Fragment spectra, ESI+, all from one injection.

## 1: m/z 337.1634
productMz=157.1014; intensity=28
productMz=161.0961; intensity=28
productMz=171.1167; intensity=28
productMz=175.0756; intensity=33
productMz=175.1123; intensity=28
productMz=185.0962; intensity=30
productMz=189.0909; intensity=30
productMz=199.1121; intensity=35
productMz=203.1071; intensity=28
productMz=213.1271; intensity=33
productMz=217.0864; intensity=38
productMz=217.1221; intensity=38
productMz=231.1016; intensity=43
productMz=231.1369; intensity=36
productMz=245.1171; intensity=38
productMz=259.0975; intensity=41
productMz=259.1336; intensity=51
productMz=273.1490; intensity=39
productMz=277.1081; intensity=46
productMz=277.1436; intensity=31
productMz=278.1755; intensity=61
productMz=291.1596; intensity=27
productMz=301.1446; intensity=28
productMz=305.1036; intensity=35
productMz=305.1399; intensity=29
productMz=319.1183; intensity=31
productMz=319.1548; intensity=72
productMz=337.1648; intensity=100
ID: Probably not a sample metabolite as such: calcium adduct ion, CaC18H30OCl+. RT 3.9 min.

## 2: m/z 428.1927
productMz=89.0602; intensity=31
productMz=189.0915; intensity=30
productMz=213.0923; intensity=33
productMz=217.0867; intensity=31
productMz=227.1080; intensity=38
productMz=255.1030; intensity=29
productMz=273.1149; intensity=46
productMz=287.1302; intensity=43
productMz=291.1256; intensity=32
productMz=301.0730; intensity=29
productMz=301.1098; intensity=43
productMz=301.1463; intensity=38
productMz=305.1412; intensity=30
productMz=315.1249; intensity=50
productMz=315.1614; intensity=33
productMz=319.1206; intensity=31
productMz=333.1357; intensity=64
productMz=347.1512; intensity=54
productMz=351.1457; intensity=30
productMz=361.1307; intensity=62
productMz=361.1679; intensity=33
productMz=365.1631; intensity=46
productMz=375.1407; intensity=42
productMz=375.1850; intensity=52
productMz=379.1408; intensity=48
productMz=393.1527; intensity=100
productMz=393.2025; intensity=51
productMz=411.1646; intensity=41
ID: Reads as metal adduct ion. RT 3.9 min.

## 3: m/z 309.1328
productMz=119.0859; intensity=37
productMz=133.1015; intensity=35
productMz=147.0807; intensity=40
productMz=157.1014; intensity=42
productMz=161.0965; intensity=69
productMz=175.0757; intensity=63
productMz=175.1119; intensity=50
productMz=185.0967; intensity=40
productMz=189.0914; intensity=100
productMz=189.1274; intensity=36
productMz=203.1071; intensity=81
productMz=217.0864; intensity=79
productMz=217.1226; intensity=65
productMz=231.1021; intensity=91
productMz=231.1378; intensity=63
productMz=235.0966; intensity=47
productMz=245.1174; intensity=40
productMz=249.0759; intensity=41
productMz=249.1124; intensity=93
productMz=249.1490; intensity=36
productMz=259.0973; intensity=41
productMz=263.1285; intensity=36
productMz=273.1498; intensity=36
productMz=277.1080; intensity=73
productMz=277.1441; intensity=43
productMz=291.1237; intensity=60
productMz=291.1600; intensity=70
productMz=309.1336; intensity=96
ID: C16H21O6+; most likely C16H20O6 as [M+H]+. No structure assigned. RT 4.2 min.
Annotated peaks: 309.1336 precursor; 291.1237 C16H19O5+ (H2O lost); 277.1080 C15H17O5+ (CH4O lost); 263.1285 C15H19O4+ (CH2O2 lost); 259.0973 C15H15O4+ (CH6O2 lost); 249.1124 C14H17O4+ (C2H4O2 lost); 249.0759 C13H13O5+ (C3H8O lost); 245.1174 C15H17O3+ (CH2O2 + H2O lost); 235.0966 C13H15O4+ (C3H6O2 lost); 231.1378 C15H19O2+ (CH2O4 lost); 231.1021 C14H15O3+ (C2H6O3 lost); 217.1226 C14H17O2+ (C2H4O4 lost); 217.0864 C13H13O3+ (C3H8O3 lost); 203.1071 C13H15O2+ (C3H6O4 lost); 189.1274 C13H17O+ (C3H4O5 lost); 189.0914 C12H13O2+ (C4H8O4 lost); 185.0967 C13H13O+ (C3H8O5 lost); 175.1119 C12H15O+ (C4H6O5 lost); 175.0757 C11H11O2+ (C5H10O4 lost); 161.0965 C11H13O+ (C5H8O5 lost); 157.1014 C12H13+ (C4H8O6 lost); 147.0807 C10H11O+ (C6H10O5 lost); 133.1015 C10H13+ (C6H8O6 lost); 119.0859 C9H11+ (C7H10O6 lost)

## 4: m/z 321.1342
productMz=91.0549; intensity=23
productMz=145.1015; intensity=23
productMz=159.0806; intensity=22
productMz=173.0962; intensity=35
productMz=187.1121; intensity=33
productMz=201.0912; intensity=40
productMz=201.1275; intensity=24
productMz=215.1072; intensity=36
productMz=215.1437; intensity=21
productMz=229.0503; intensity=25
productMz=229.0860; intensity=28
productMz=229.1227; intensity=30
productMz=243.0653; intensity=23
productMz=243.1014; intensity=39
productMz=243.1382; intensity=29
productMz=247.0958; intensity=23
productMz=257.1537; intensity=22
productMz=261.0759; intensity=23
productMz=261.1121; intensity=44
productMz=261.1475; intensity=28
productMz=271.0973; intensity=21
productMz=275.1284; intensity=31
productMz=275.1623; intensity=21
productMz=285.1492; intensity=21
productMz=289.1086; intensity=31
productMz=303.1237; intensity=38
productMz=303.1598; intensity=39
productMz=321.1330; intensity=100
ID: Ion formula probably C17H21O6+. A better scan would help confirm this. RT 4.0 min.
Annotated peaks: 321.1330 precursor; 303.1237 C17H19O5+ (H2O lost); 289.1086 C16H17O5+ (CH4O lost); 275.1284 C16H19O4+ (CH2O2 lost); 271.0973 C16H15O4+ (CH6O2 lost); 261.1121 C15H17O4+ (C2H4O2 lost); 261.0759 C14H13O5+ (C3H8O lost); 243.1382 C16H19O2+ (CH2O4 lost); 243.1014 C15H15O3+ (C2H6O3 lost); 243.0653 C14H11O4+ (C3H10O2 lost); 229.1227 C15H17O2+ (C2H4O4 lost); 229.0860 C14H13O3+ (C3H8O3 lost); 215.1437 C15H19O+ (C2H2O5 lost); 215.1072 C14H15O2+ (C3H6O4 lost); 201.1275 C14H17O+ (C3H4O5 lost); 201.0912 C13H13O2+ (C4H8O4 lost); 187.1121 C13H15O+ (C4H6O5 lost); 173.0962 C12H13O+ (C5H8O5 lost); 159.0806 C11H11O+ (C6H10O5 lost); 145.1015 C11H13+ (C6H8O6 lost); 91.0549 C7H7+

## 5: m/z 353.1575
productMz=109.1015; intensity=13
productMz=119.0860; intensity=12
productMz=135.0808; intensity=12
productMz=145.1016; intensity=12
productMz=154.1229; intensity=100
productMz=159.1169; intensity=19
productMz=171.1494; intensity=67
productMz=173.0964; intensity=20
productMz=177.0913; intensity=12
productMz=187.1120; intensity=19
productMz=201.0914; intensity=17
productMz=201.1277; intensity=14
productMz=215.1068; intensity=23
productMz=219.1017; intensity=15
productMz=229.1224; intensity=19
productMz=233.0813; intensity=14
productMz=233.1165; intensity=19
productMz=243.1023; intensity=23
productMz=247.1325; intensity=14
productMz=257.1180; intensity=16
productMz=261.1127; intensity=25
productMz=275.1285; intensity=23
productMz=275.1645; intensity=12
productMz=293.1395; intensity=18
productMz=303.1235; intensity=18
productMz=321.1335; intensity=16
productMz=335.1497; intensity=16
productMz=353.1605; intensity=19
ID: C18H25O7+; most likely C18H24O7 as [M+H]+. No structure assigned. RT 4.3 min.
Annotated peaks: 353.1605 precursor; 335.1497 C18H23O6+ (H2O lost); 321.1335 C17H21O6+ (CH4O lost); 303.1235 C17H19O5+ (CH6O2 lost); 293.1395 C16H21O5+ (C2H4O2 lost); 275.1645 C17H23O3+ (CH2O4 lost); 275.1285 C16H19O4+ (C2H6O3 lost); 261.1127 C15H17O4+ (C3H8O3 lost); 257.1180 C16H17O3+ (C2H8O4 lost); 247.1325 C15H19O3+ (C3H6O4 lost); 243.1023 C15H15O3+ (C3H10O4 lost); 233.0813 C13H13O4+ (C5H12O3 lost); 229.1224 C15H17O2+ (C3H8O5 lost); 219.1017 C13H15O3+ (C5H10O4 lost); 215.1068 C14H15O2+ (C4H10O5 lost); 201.1277 C14H17O+ (C4H8O6 lost); 201.0914 C13H13O2+ (C5H12O5 lost); 187.1120 C13H15O+ (C5H10O6 lost); 177.0913 C11H13O2+ (C7H12O5 lost); 173.0964 C12H13O+ (C6H12O6 lost); 159.1169 C12H15+ (C6H10O7 lost); 145.1016 C11H13+; 135.0808 C9H11O+; 119.0860 C9H11+; 109.1015 C8H13+

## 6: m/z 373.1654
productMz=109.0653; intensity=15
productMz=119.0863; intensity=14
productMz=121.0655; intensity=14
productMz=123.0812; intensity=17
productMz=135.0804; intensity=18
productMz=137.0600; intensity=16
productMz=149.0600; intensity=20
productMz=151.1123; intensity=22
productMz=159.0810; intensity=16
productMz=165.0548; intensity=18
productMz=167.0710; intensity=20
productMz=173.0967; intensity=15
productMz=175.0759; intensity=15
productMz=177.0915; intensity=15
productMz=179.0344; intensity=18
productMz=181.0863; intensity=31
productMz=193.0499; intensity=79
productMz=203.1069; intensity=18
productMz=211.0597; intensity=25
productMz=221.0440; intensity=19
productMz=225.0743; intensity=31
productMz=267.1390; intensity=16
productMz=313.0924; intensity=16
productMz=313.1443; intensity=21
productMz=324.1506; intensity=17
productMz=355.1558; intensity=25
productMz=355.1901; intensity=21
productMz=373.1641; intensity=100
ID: C21H25O6+; most likely C21H24O6 as [M+H]+. No structure assigned. RT 4.2 min.
Annotated peaks: 373.1641 precursor; 355.1558 C21H23O5+ (H2O lost); 313.1443 C19H21O4+ (C2H4O2 lost); 267.1390 C18H19O2+ (C3H6O4 lost); 221.0440 C11H9O5+ (C10H16O lost); 211.0597 C10H11O5+ (C11H14O lost); 203.1069 C13H15O2+ (C8H10O4 lost); 193.0499 C10H9O4+ (C11H16O2 lost); 181.0863 C10H13O3+ (C11H12O3 lost); 179.0344 C9H7O4+ (C12H18O2 lost); 177.0915 C11H13O2+ (C10H12O4 lost); 175.0759 C11H11O2+ (C10H14O4 lost); 173.0967 C12H13O+; 167.0710 C9H11O3+; 165.0548 C9H9O3+; 159.0810 C11H11O+; 151.1123 C10H15O+; 149.0600 C9H9O2+; 137.0600 C8H9O2+; 135.0804 C9H11O+; 123.0812 C8H11O+; 121.0655 C8H9O+; 119.0863 C9H11+; 109.0653 C7H9O+

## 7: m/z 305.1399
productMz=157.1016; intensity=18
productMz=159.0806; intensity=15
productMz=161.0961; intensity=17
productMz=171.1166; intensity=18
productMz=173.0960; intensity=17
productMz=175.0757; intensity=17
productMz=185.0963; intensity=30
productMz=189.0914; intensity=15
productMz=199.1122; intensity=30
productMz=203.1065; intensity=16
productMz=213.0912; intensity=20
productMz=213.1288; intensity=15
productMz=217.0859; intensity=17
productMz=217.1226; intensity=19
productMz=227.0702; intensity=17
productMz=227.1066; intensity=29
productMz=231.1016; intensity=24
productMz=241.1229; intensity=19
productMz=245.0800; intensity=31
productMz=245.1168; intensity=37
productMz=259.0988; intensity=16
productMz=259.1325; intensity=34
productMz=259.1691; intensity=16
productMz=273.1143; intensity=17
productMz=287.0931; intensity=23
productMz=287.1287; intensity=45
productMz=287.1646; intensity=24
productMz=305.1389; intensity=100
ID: The ion is C17H21O5+. A better scan would help confirm this. RT 3.9 min.
Annotated peaks: 305.1389 precursor; 287.1287 C17H19O4+ (H2O lost); 273.1143 C16H17O4+ (CH4O lost); 259.1325 C16H19O3+ (CH2O2 lost); 259.0988 C15H15O4+ (C2H6O lost); 245.1168 C15H17O3+ (C2H4O2 lost); 241.1229 C16H17O2+ (CH2O2 + H2O lost); 231.1016 C14H15O3+ (C3H6O2 lost); 227.1066 C15H15O2+ (C2H6O3 lost); 227.0702 C14H11O3+ (C3H10O2 lost); 217.1226 C14H17O2+ (C3H4O3 lost); 217.0859 C13H13O3+ (C4H8O2 lost); 213.1288 C15H17O+ (C2H4O4 lost); 213.0912 C14H13O2+ (C3H8O3 lost); 203.1065 C13H15O2+ (C4H6O3 lost); 199.1122 C14H15O+ (C3H6O4 lost); 189.0914 C12H13O2+ (C5H8O3 lost); 185.0963 C13H13O+ (C4H8O4 lost); 175.0757 C11H11O2+ (C6H10O3 lost); 173.0960 C12H13O+ (C5H8O4 lost); 171.1166 C13H15+ (C4H6O5 lost); 161.0961 C11H13O+ (C6H8O4 lost); 159.0806 C11H11O+ (C6H10O4 lost); 157.1016 C12H13+ (C5H8O5 lost)

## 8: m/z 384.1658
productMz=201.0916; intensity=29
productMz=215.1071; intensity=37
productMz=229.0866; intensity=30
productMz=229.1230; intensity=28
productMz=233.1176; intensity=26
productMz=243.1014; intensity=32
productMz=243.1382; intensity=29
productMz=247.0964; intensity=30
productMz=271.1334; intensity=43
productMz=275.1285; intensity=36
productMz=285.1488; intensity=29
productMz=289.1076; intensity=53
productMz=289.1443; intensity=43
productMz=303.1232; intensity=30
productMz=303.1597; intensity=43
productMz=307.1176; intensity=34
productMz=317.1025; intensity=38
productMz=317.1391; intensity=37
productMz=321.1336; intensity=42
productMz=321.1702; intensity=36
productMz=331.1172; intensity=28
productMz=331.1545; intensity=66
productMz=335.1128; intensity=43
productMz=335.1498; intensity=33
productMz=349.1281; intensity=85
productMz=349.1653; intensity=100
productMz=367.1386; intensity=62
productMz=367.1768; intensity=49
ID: C18H26NO8+; most likely C18H22O8 as [M+NH4]+. No structure assigned. RT 3.9 min.
Annotated peaks: 367.1386 C18H23O8+ (NH3 lost); 349.1281 C18H21O7+ (H2O + NH3 lost); 335.1128 C17H19O7+ (CH7NO lost); 331.1172 C18H19O6+ (2 H2O + NH3 lost); 321.1336 C17H21O6+ (CH5NO2 lost); 317.1025 C17H17O6+ (CH9NO2 lost); 307.1176 C16H19O6+ (C2H7NO2 lost); 303.1232 C17H19O5+ (CH7NO3 lost); 289.1443 C17H21O4+ (CH5NO4 lost); 289.1076 C16H17O5+ (C2H9NO3 lost); 275.1285 C16H19O4+ (C2H7NO4 lost); 271.1334 C17H19O3+ (CH7NO5 lost); 247.0964 C14H15O4+ (C4H11NO4 lost); 243.1382 C16H19O2+ (C2H7NO6 lost); 243.1014 C15H15O3+ (C3H11NO5 lost); 233.1176 C14H17O3+ (C4H9NO5 lost); 229.1230 C15H17O2+ (C3H9NO6 lost); 215.1071 C14H15O2+ (C4H11NO6 lost); 201.0916 C13H13O2+ (C5H13NO6 lost)

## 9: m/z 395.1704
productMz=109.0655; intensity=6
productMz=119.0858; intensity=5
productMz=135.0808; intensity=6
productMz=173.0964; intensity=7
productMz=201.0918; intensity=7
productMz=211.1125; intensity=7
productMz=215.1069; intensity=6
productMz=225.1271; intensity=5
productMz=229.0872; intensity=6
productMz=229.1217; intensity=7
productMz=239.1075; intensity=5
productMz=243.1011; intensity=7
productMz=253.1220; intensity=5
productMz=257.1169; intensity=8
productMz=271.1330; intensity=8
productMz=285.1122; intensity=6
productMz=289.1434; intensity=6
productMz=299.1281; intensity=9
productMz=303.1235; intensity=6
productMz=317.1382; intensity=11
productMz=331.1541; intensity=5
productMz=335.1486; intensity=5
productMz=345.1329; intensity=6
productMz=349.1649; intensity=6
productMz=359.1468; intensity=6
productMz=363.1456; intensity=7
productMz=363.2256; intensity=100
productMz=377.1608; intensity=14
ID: C20H27O8+; most likely C20H26O8 as [M+H]+. No structure assigned. Much of the strong signal is not assigned to this ion. RT 4.0 min.

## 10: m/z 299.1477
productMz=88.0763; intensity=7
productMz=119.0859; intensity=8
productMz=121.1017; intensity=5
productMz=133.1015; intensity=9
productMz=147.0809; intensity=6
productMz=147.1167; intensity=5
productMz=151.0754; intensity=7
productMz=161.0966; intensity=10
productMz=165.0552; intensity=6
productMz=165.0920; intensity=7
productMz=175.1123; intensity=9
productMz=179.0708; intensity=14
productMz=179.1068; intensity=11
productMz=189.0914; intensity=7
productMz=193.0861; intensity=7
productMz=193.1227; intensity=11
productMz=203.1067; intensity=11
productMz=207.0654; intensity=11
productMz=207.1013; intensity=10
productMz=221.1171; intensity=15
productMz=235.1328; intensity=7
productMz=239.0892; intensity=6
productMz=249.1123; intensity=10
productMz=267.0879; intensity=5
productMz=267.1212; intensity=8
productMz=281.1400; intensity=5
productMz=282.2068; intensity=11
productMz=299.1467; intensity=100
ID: Probably not a sample metabolite as such: calcium adduct ion, CaC9H27N2O6+. RT 4.0 min.

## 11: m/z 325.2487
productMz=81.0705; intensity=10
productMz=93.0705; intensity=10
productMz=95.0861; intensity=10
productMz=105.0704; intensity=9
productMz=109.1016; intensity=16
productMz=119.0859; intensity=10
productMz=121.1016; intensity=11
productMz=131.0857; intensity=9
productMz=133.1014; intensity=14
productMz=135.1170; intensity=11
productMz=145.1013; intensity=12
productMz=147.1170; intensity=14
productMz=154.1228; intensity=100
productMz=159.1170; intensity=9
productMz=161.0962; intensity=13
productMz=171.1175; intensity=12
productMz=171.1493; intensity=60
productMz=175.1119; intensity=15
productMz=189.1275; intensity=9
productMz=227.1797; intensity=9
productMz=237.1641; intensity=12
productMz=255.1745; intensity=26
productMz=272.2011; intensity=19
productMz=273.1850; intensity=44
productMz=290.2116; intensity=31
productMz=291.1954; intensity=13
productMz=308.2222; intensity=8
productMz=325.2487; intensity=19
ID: C18H33N2O3+; most likely C18H32N2O3 as [M+H]+. No structure assigned. A better scan would help confirm this. RT 4.1 min.
Annotated peaks: 325.2487 precursor; 308.2222 C18H30NO3+ (NH3 lost); 290.2116 C18H28NO2+ (H2O + NH3 lost); 272.2011 C18H26NO+ (2 H2O + NH3 lost); 227.1797 C17H23+ (CH10N2O3 lost); 175.1119 C12H15O+ (C6H18N2O2 lost); 171.1493 C9H19N2O+ (C9H14O2 lost); 171.1175 C13H15+ (C5H18N2O3 lost); 161.0962 C11H13O+ (C7H20N2O2 lost); 159.1170 C12H15+ (C6H18N2O3 lost); 154.1228 C9H16NO+ (C9H17NO2 lost); 147.1170 C11H15+ (C7H18N2O3 lost); 145.1013 C11H13+ (C7H20N2O3 lost); 135.1170 C10H15+ (C8H18N2O3 lost); 133.1014 C10H13+ (C8H20N2O3 lost); 131.0857 C10H11+ (C8H22N2O3 lost); 121.1016 C9H13+; 119.0859 C9H11+; 109.1016 C8H13+; 105.0704 C8H9+; 95.0861 C7H11+; 93.0705 C7H9+; 81.0705 C6H9+

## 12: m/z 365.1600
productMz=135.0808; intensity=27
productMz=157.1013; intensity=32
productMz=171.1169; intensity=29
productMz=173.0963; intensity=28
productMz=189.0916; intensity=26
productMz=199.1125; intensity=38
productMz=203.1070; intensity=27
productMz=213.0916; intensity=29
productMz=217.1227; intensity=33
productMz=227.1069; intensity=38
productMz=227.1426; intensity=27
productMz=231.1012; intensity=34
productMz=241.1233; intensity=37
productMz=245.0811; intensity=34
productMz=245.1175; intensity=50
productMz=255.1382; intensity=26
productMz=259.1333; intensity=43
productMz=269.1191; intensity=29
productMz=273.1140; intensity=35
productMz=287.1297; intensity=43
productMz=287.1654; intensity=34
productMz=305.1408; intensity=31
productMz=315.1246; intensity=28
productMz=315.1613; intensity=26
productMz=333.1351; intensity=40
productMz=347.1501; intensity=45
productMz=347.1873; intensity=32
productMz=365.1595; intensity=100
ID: C19H25O7+; most likely C19H24O7 as [M+H]+. No structure assigned. RT 4.2 min.
Annotated peaks: 365.1595 precursor; 347.1501 C19H23O6+ (H2O lost); 333.1351 C18H21O6+ (CH4O lost); 315.1246 C18H19O5+ (CH6O2 lost); 305.1408 C17H21O5+ (C2H4O2 lost); 287.1654 C18H23O3+ (CH2O4 lost); 287.1297 C17H19O4+ (C2H6O3 lost); 273.1140 C16H17O4+ (C3H8O3 lost); 269.1191 C17H17O3+ (C2H8O4 lost); 259.1333 C16H19O3+ (C3H6O4 lost); 255.1382 C17H19O2+ (C2H6O5 lost); 245.1175 C15H17O3+ (C4H8O4 lost); 245.0811 C14H13O4+ (C5H12O3 lost); 241.1233 C16H17O2+ (C3H8O5 lost); 231.1012 C14H15O3+ (C5H10O4 lost); 227.1426 C16H19O+ (C3H6O6 lost); 227.1069 C15H15O2+ (C4H10O5 lost); 217.1227 C14H17O2+ (C5H8O5 lost); 213.0916 C14H13O2+ (C5H12O5 lost); 203.1070 C13H15O2+ (C6H10O5 lost); 199.1125 C14H15O+ (C5H10O6 lost); 189.0916 C12H13O2+ (C7H12O5 lost); 173.0963 C12H13O+ (C7H12O6 lost); 171.1169 C13H15+ (C6H10O7 lost); 157.1013 C12H13+; 135.0808 C9H11O+

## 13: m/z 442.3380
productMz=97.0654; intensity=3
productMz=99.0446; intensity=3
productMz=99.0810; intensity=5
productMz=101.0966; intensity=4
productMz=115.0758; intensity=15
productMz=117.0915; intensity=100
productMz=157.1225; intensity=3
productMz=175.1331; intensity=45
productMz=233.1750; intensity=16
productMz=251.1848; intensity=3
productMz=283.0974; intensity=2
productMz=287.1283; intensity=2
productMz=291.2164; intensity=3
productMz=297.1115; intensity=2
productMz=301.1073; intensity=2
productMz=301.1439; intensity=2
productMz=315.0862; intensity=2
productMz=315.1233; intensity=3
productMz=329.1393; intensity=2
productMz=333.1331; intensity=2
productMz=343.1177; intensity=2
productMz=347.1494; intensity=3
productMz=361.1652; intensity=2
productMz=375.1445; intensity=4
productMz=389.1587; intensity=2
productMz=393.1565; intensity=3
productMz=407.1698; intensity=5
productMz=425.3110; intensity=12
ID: Tentatively PPG (7), CC(O)COC(C)COC(C)COC(C)COC(C)COC(C)COC(C)CO (C21H44O8, [M+NH4]+). Class: Organooxygen compounds. RT 4.3 min.
Chance of each structure for C21H44O8 [M+NH4]+: 0.66 PPG (7), CC(O)COC(C)COC(C)COC(C)COC(C)COC(C)COC(C)CO; 0.04 CC(O)COCC(C)OCC(C)OCC(C)OCC(C)OCC(C)OCC(C)O; 0.30 none of these
Annotated peaks: 425.3110 C21H45O8+ (NH3 lost); 233.1750 C12H25O4+; 175.1331 C9H19O3+; 117.0915 C6H13O2+; 115.0758 C6H11O2+; 101.0966 C6H13O+; 99.0810 C6H11O+

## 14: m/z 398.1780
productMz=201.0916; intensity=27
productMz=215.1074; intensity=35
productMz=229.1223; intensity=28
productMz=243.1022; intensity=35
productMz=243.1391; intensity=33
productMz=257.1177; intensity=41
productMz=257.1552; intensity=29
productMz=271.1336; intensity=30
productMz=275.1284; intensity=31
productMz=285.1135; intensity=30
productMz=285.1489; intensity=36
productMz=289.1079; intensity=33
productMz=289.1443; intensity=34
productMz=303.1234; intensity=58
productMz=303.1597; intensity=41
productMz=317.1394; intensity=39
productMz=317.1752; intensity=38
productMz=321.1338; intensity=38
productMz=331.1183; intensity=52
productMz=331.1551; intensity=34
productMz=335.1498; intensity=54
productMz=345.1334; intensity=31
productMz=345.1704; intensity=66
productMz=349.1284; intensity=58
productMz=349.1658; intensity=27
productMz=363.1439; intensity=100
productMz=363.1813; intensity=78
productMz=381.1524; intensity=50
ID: Ion formula probably C17H29NNaO8+. Another ion of the same compound would help confirm this. RT 4.1 min.
Annotated peaks: 381.1524 C17H26NaO8+ (NH3 lost); 335.1498 C16H24NaO6+ (CH5NO2 lost); 303.1597 C16H24NaO4+ (CH5NO4 lost); 289.1443 C15H22NaO4+ (C2H7NO4 lost); 243.1391 C16H19O2+ (CH10NNaO6 lost); 243.1022 C15H15O3+ (C2H14NNaO5 lost); 215.1074 C14H15O2+ (C3H14NNaO6 lost); 201.0916 C13H13O2+ (C4H16NNaO6 lost)

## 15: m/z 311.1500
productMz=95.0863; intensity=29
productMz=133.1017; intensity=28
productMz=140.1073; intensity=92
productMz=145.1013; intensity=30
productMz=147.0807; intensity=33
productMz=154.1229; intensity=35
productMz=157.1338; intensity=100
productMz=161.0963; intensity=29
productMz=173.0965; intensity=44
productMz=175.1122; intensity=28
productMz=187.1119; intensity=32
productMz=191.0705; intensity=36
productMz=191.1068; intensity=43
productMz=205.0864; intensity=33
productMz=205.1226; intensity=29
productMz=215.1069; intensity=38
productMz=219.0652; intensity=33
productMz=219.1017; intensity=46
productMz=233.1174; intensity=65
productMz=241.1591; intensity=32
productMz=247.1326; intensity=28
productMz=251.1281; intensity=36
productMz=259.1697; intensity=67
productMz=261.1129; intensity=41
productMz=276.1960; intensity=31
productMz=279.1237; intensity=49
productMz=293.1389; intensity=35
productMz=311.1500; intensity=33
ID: C16H23O6+; most likely C16H22O6 as [M+H]+. No structure assigned. RT 3.9 min.
Annotated peaks: 311.1500 precursor; 293.1389 C16H21O5+ (H2O lost); 279.1237 C15H19O5+ (CH4O lost); 261.1129 C15H17O4+ (CH6O2 lost); 251.1281 C14H19O4+ (C2H4O2 lost); 247.1326 C15H19O3+ (CH2O2 + H2O lost); 233.1174 C14H17O3+ (C2H6O3 lost); 219.1017 C13H15O3+ (C3H8O3 lost); 215.1069 C14H15O2+ (C2H8O4 lost); 205.1226 C13H17O2+ (C3H6O4 lost); 205.0864 C12H13O3+ (C4H10O3 lost); 191.1068 C12H15O2+ (C4H8O4 lost); 191.0705 C11H11O3+ (C5H12O3 lost); 187.1119 C13H15O+ (C3H8O5 lost); 175.1122 C12H15O+ (C4H8O5 lost); 173.0965 C12H13O+ (C4H10O5 lost); 161.0963 C11H13O+ (C5H10O5 lost); 147.0807 C10H11O+ (C6H12O5 lost); 145.1013 C11H13+ (C5H10O6 lost); 133.1017 C10H13+ (C6H10O6 lost); 95.0863 C7H11+

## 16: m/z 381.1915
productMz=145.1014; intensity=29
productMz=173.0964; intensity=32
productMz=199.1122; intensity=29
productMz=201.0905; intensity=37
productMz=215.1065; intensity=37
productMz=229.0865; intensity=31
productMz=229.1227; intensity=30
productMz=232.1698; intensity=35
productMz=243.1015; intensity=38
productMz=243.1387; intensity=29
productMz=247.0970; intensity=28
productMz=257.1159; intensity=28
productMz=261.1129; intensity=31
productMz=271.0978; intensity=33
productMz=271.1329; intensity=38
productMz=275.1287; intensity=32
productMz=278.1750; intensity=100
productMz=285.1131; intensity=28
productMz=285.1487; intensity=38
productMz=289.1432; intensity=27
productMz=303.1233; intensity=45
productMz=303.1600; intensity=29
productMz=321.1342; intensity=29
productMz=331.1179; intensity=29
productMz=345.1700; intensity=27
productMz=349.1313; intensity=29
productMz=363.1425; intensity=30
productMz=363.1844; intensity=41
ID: C20H29O7+; most likely C20H28O7 as [M+H]+. No structure assigned. RT 4.1 min.
Annotated peaks: 363.1844 C20H27O6+ (H2O lost); 345.1700 C20H25O5+ (2 H2O lost); 321.1342 C17H21O6+ (C3H8O lost); 303.1600 C18H23O4+ (C2H6O3 lost); 303.1233 C17H19O5+ (C3H10O2 lost); 289.1432 C17H21O4+ (C3H8O3 lost); 285.1487 C18H21O3+ (C2H8O4 lost); 285.1131 C17H17O4+ (C3H12O3 lost); 275.1287 C16H19O4+ (C4H10O3 lost); 271.1329 C17H19O3+ (C3H10O4 lost); 261.1129 C15H17O4+ (C5H12O3 lost); 247.0970 C14H15O4+ (C6H14O3 lost); 243.1387 C16H19O2+ (C4H10O5 lost); 229.1227 C15H17O2+ (C5H12O5 lost); 215.1065 C14H15O2+ (C6H14O5 lost); 199.1122 C14H15O+ (C6H14O6 lost); 173.0964 C12H13O+; 145.1014 C11H13+

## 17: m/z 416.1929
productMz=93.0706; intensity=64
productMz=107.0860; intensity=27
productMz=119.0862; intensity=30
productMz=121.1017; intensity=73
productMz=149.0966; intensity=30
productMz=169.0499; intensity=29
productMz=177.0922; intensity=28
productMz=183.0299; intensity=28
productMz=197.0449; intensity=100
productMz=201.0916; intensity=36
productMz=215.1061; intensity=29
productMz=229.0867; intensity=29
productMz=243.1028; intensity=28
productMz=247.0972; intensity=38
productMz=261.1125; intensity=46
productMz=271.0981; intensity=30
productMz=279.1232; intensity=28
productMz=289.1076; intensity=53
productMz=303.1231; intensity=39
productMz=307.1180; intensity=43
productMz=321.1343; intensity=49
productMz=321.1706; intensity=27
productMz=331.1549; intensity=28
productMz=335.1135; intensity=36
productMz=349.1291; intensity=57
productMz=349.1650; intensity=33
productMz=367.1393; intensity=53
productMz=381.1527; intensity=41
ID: Ion formula probably C19H30NO9+. RT 4.3 min.
Annotated peaks: 367.1393 C18H23O8+ (CH7NO lost); 349.1291 C18H21O7+ (CH9NO2 lost); 335.1135 C17H19O7+ (C2H11NO2 lost); 321.1706 C18H25O5+ (CH5NO4 lost); 321.1343 C17H21O6+ (C2H9NO3 lost); 307.1180 C16H19O6+ (C3H11NO3 lost); 303.1231 C17H19O5+ (C2H11NO4 lost); 289.1076 C16H17O5+ (C3H13NO4 lost); 279.1232 C15H19O5+ (C4H11NO4 lost); 271.0981 C16H15O4+ (C3H15NO5 lost); 201.0916 C13H13O2+; 197.0449 C9H9O5+; 183.0299 C8H7O5+; 177.0922 C11H13O2+; 169.0499 C8H9O4+; 149.0966 C10H13O+; 121.1017 C9H13+; 119.0862 C9H11+; 107.0860 C8H11+; 93.0706 C7H9+

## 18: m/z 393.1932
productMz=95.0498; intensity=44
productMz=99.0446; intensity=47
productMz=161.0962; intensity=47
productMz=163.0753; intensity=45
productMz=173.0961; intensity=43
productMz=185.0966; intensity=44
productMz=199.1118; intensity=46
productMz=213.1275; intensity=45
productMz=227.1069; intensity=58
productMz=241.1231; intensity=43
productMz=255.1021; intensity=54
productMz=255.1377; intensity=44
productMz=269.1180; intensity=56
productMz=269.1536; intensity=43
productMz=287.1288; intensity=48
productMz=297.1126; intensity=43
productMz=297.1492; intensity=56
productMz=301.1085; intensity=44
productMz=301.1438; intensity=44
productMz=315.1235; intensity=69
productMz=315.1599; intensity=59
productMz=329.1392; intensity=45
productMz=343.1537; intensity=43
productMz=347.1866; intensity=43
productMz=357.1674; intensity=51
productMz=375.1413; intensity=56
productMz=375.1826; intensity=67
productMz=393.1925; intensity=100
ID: C21H29O7+; most likely C21H28O7 as [M+H]+. No structure assigned. RT 4.0 min.
Annotated peaks: 393.1925 precursor; 375.1826 C21H27O6+ (H2O lost); 347.1866 C20H27O5+ (CH2O2 lost); 343.1537 C20H23O5+ (CH6O2 lost); 329.1392 C19H21O5+ (C2H8O2 lost); 315.1599 C19H23O4+ (C2H6O3 lost); 315.1235 C18H19O5+ (C3H10O2 lost); 301.1438 C18H21O4+ (C3H8O3 lost); 297.1492 C19H21O3+ (C2H8O4 lost); 297.1126 C18H17O4+ (C3H12O3 lost); 287.1288 C17H19O4+ (C4H10O3 lost); 269.1536 C18H21O2+ (C3H8O5 lost); 255.1377 C17H19O2+ (C4H10O5 lost); 241.1231 C16H17O2+ (C5H12O5 lost); 227.1069 C15H15O2+ (C6H14O5 lost); 213.1275 C15H17O+ (C6H12O6 lost); 199.1118 C14H15O+ (C7H14O6 lost); 185.0966 C13H13O+; 173.0961 C12H13O+; 163.0753 C10H11O2+; 161.0962 C11H13O+; 99.0446 C5H7O2+; 95.0498 C6H7O+

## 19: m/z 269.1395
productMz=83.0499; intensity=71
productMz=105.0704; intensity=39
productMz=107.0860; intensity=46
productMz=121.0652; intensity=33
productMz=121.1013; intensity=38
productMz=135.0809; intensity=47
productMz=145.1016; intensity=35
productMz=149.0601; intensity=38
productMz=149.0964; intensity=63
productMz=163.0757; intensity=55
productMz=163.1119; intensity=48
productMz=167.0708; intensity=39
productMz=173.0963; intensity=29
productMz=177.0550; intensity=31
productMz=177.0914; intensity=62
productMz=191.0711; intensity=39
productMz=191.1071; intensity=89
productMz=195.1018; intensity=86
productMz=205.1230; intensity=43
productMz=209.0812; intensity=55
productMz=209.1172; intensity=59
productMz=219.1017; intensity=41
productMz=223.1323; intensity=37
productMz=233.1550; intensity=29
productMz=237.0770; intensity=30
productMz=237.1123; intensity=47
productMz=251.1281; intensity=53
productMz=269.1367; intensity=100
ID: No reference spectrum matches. Formula: undetermined. Precursor loses CH2O2 + H2O to 205.1230, C6H10O5 to 107.0860. Low-mass fragments fit 145.1016 C11H13+, 121.1013 C9H13+, 107.0860 C8H11+, 105.0704 C8H9+, 83.0499 C5H7O+. RT 4.0 min.

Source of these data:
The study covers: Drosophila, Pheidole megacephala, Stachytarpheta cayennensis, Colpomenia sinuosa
Acquired on: Q Exactive
Preparation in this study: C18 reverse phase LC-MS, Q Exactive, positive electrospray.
Run details: latitude and longitude as deposited: 21.63 N, 158.04 W; method: C18 reverse phase, positive mode, Q Exactive; extract: methanol (100%); material: seawater dissolved organic matter
Data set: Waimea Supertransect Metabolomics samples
